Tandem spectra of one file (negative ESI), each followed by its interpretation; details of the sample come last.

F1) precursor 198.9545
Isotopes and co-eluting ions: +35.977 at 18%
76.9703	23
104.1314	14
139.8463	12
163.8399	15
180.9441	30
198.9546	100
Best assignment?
Reads as inorganic or metal-containing ion. Retention 444 s. Energy setting: 77.

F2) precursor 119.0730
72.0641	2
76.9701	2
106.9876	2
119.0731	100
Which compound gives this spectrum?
Reads as inorganic or metal-containing ion. A better scan would help confirm this. Retention 444 s. Energy setting: 77.

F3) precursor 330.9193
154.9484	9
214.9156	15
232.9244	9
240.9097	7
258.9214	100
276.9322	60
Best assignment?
Reads as inorganic or metal-containing ion. Retention 445 s. Energy setting: 77.

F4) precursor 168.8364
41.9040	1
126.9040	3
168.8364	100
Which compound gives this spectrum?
Reads as inorganic or metal-containing ion. A better scan would help confirm this. Retention 445 s. Energy setting: 77.

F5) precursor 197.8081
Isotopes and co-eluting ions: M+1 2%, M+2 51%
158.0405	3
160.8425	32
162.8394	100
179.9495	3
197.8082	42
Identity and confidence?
Reads as inorganic or metal-containing ion. Retention 446 s. Energy setting: 77.

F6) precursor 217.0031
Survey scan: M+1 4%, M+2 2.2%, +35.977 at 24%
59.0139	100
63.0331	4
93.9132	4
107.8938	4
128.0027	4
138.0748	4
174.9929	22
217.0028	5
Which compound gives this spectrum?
Mass differences fit C2H2O to 174.9929. Tentative formulas, best first: C4H11O6P2-, score 0.22. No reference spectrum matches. Retention 446 s. Energy setting: 77.

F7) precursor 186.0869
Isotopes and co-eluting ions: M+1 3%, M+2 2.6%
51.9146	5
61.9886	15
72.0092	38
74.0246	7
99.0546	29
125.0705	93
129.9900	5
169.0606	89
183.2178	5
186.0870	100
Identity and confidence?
Mass differences fit NH3 to 169.0606. No confident formula. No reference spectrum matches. Retention 447 s. Energy setting: 77.

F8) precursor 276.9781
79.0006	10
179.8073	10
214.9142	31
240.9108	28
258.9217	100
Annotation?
Reads as inorganic or metal-containing ion. Retention 447 s. Energy setting: 77.

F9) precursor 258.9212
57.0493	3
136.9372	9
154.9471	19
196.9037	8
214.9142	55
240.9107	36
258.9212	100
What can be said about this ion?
Reads as inorganic or metal-containing ion. Retention 447 s. Energy setting: 77.

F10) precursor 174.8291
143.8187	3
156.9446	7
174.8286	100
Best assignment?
Reads as inorganic or metal-containing ion. A better scan would help confirm this. Retention 447 s. Energy setting: 77.

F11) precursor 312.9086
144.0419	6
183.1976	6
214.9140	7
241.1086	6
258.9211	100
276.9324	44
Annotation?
Reads as silver adduct ion (AgC8H4N3O2S-). Retention 447 s. Energy setting: 77.

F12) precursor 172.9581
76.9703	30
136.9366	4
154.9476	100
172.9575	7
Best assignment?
Reads as inorganic or metal-containing ion. A better scan would help confirm this. The spectrum may be mixed. Retention 447 s. Energy setting: 77.

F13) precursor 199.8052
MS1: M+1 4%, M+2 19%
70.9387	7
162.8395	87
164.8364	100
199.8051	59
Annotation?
Reads as inorganic or metal-containing ion. A better scan would help confirm this. Retention 448 s. Energy setting: 77.

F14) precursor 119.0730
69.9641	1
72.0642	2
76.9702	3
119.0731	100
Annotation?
Reads as inorganic or metal-containing ion. A better scan would help confirm this. Retention 448 s. Energy setting: 77.

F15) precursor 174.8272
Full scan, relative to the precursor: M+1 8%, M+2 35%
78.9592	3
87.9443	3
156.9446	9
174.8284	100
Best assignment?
Reads as inorganic or metal-containing ion. A better scan would help confirm this. Retention 448 s. Energy setting: 77.

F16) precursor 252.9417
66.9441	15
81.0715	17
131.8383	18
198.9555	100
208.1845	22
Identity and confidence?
Reads as inorganic or metal-containing ion. The spectrum may be mixed. Retention 448 s. Energy setting: 77.

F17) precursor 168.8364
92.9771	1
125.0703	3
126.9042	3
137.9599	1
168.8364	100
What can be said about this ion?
Reads as inorganic or metal-containing ion. Retention 449 s. Energy setting: 77.

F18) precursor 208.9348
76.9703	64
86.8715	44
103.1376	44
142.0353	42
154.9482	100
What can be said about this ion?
Reads as inorganic or metal-containing ion. Retention 449 s. Energy setting: 77.

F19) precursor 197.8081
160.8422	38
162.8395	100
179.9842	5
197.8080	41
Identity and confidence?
Reads as inorganic or metal-containing ion. Retention 449 s. Energy setting: 77.

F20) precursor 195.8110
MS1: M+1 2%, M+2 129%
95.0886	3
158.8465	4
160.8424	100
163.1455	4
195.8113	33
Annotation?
Reads as inorganic or metal-containing ion. Retention 449 s. Energy setting: 77.

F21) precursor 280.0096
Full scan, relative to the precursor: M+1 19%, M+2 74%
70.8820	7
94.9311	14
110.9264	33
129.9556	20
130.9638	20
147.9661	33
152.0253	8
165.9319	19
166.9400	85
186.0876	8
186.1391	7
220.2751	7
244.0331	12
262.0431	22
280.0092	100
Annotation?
Reads as inorganic or metal-containing ion. Retention 449 s. Energy setting: 77.

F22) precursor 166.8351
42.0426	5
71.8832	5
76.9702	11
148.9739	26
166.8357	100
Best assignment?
Reads as inorganic or metal-containing ion. The spectrum may be mixed. Retention 449 s. Energy setting: 77.

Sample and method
Organism: Escherichia coli
Instrument: Thermo Orbitrap Exploris 240
Preparation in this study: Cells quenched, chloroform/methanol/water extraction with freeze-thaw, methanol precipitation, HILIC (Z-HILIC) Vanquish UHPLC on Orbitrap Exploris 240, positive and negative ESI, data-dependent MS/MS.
This injection: dose: 4x MIC; time: 4 h; material: bacterial cell pellet; strain: clinical isolate
Data set: Evaluation of in vitro pharmacodynamic drug interactions of ceftazidime-avibactam with tigecycline in ESBL- (extended spectrum beta-lactamase) and carbapenemase producing Escherichia coli
